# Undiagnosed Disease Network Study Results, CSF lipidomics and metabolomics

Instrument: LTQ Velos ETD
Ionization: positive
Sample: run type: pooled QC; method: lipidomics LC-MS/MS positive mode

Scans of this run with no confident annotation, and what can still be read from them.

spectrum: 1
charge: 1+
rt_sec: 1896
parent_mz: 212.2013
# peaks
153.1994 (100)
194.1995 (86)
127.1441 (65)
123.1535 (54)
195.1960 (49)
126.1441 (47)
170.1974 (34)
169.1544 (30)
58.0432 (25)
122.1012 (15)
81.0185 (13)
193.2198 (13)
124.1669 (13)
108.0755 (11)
Ion formula C13H26NO+; adduct and structure open. A better scan would help confirm this. Some main peaks are unassigned, so the spectrum may be mixed.

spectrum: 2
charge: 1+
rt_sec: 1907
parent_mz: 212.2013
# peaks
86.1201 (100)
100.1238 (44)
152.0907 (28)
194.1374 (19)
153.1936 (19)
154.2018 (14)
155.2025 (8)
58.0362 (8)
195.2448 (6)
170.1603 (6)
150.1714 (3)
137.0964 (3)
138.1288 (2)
Tentative composition C13H26NO+. A better scan would help confirm this. Some main peaks are unassigned, so the spectrum may be mixed.

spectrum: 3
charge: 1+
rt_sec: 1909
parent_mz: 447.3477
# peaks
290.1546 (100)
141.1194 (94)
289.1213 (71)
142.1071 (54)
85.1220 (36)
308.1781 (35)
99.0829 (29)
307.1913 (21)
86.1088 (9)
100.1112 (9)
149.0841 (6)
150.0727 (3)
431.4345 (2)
Tentative composition C28H47O4+. A better scan would help confirm this. Some main peaks are unassigned, so the spectrum may be mixed.

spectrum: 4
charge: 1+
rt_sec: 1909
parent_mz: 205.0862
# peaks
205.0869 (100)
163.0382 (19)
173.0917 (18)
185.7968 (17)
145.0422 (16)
Tentative composition C12H13O3+. A better scan would help confirm this.

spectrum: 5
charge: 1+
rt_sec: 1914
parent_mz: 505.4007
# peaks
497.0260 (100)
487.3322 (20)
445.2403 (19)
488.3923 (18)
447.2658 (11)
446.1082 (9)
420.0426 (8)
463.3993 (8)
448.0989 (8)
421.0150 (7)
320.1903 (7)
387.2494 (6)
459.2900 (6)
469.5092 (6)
Tentative composition C30H53N2O4+. A better scan would help confirm this. Some main peaks are unassigned, so the spectrum may be mixed.

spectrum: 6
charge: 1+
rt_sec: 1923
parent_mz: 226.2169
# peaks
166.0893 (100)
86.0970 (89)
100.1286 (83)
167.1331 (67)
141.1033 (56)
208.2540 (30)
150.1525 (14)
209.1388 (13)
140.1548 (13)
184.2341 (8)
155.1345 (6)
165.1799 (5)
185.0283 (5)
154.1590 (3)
Tentative composition C14H28NO+. A better scan would help confirm this. Some main peaks are unassigned, so the spectrum may be mixed.

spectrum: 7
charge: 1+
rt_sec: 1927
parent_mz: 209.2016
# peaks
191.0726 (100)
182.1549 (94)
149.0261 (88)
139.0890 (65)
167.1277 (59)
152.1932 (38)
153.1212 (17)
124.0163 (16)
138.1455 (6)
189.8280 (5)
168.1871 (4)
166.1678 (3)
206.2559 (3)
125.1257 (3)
Tentative composition C13H25N2+. A better scan would help confirm this. Some main peaks are unassigned, so the spectrum may be mixed.

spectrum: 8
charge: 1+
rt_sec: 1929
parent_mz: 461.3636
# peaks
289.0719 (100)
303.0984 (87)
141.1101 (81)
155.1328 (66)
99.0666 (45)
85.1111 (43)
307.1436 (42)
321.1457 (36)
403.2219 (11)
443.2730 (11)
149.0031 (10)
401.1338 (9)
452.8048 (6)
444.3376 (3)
Tentative composition C29H49O4+. This ion alone may not settle the call. Some main peaks are unassigned, so the spectrum may be mixed.

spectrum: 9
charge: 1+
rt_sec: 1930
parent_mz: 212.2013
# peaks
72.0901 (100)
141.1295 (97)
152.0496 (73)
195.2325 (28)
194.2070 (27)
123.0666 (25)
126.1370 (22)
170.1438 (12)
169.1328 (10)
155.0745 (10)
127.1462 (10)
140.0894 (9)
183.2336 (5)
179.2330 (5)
Tentative composition C13H26NO+. A better scan would help confirm this. Some main peaks are unassigned, so the spectrum may be mixed.

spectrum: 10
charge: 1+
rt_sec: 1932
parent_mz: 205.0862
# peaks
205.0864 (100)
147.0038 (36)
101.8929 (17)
Tentative composition C12H13O3+. A better scan would help confirm this.

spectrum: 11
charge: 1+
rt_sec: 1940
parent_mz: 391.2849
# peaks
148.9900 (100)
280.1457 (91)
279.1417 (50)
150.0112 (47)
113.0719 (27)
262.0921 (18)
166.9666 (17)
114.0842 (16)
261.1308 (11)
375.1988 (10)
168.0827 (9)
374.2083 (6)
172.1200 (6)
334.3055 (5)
Tentative composition C24H39O4+. A better scan would help confirm this. Some main peaks are unassigned, so the spectrum may be mixed.

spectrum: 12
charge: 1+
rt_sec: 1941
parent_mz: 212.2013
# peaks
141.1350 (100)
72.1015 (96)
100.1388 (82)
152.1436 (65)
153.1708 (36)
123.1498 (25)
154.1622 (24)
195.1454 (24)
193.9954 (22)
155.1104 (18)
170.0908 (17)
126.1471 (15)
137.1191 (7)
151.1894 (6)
Tentative composition C13H26NO+. Some main peaks are unassigned, so the spectrum may be mixed.

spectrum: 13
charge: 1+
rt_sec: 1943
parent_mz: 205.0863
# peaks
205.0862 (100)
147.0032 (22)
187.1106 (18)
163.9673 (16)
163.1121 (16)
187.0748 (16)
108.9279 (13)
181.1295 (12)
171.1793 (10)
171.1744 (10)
Tentative composition C12H13O3+. A better scan would help confirm this.

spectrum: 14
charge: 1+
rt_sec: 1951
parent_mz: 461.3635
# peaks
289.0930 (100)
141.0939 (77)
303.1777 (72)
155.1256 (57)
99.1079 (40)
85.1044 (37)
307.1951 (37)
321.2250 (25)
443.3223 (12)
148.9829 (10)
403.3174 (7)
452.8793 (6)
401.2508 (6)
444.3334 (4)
Tentative composition C29H49O4+. This ion alone may not settle the call. Some main peaks are unassigned, so the spectrum may be mixed.

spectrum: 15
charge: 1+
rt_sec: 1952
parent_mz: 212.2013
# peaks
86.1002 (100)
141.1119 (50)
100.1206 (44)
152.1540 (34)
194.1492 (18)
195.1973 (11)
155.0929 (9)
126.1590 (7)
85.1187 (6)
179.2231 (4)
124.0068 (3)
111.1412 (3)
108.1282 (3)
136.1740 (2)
Tentative composition C13H26NO+. A better scan would help confirm this. Some main peaks are unassigned, so the spectrum may be mixed.

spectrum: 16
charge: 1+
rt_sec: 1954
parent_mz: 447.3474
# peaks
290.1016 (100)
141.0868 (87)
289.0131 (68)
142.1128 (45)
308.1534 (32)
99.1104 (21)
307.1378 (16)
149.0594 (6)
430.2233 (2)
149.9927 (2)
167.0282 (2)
Tentative composition C28H47O4+. Some main peaks are unassigned, so the spectrum may be mixed.

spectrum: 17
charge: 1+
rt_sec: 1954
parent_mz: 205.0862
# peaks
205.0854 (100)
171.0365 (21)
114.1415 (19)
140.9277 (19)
Tentative composition C12H13O3+.

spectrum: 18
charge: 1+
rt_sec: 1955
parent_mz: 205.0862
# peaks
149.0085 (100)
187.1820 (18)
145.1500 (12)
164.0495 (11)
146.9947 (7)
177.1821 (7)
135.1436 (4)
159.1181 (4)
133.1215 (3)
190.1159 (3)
Tentative composition C12H13O3+. A better scan would help confirm this. Some main peaks are unassigned, so the spectrum may be mixed.

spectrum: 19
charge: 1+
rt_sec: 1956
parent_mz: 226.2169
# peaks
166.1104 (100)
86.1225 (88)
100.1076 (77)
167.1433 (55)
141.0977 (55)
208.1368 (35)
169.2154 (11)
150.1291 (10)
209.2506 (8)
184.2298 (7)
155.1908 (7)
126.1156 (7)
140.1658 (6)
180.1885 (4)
Tentative composition C14H28NO+. A better scan would help confirm this. Some main peaks are unassigned, so the spectrum may be mixed.

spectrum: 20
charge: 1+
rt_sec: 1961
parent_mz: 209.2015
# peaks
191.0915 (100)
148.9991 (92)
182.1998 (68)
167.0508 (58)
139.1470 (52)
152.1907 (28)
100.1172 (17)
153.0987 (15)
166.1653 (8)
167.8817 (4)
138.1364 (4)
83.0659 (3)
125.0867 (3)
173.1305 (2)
Reads as siloxane background ion. A better scan would help confirm this.

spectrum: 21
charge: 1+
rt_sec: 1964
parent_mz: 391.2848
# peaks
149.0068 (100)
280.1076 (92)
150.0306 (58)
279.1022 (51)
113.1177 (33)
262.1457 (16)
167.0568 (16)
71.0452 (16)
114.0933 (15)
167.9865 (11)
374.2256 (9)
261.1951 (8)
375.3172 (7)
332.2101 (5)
Tentative composition C24H39O4+. A better scan would help confirm this. Some main peaks are unassigned, so the spectrum may be mixed.

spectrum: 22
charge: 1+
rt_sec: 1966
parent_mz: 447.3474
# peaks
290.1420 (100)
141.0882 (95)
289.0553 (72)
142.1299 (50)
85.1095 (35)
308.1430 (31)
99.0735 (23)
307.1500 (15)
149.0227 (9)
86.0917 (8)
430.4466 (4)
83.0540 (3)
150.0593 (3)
Tentative composition C28H47O4+. A better scan would help confirm this. Some main peaks are unassigned, so the spectrum may be mixed.

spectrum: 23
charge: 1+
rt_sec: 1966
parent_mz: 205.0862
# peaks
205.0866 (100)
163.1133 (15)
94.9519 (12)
Tentative composition C12H13O3+. A better scan would help confirm this.

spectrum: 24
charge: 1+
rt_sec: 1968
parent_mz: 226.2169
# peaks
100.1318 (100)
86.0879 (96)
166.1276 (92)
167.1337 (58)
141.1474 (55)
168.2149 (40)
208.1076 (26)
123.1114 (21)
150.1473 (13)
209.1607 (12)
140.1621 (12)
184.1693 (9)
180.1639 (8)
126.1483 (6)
Tentative composition C14H28NO+. A better scan would help confirm this. Some main peaks are unassigned, so the spectrum may be mixed.

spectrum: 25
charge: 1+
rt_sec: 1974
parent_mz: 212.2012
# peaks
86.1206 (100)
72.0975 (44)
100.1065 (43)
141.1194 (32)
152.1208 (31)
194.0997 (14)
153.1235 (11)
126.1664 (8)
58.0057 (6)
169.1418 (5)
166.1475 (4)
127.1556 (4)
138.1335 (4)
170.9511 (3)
Tentative composition C13H26NO+. Some main peaks are unassigned, so the spectrum may be mixed.

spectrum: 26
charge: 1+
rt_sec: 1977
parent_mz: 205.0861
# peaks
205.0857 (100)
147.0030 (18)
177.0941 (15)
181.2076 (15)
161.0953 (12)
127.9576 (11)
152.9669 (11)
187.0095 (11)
Tentative composition C12H13O3+. A better scan would help confirm this.

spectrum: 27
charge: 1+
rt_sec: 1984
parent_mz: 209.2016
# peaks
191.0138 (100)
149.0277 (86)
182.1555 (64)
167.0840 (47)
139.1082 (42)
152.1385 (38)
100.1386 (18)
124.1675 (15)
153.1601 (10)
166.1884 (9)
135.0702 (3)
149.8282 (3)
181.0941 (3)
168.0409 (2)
Ion formula C13H25N2+; adduct and structure open. A better scan would help confirm this. Some main peaks are unassigned, so the spectrum may be mixed.

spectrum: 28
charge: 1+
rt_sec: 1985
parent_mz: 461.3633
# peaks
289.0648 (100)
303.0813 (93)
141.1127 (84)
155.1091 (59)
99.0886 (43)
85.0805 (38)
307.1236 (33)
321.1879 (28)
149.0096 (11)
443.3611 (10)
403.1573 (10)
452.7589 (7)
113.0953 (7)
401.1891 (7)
Tentative composition C29H49O4+. This ion alone may not settle the call. Some main peaks are unassigned, so the spectrum may be mixed.

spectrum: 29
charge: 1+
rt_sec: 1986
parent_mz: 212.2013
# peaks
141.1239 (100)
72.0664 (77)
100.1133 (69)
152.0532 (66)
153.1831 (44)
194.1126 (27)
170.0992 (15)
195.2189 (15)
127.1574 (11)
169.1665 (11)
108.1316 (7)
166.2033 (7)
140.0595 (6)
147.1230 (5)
Tentative composition C13H26NO+. A better scan would help confirm this. Some main peaks are unassigned, so the spectrum may be mixed.
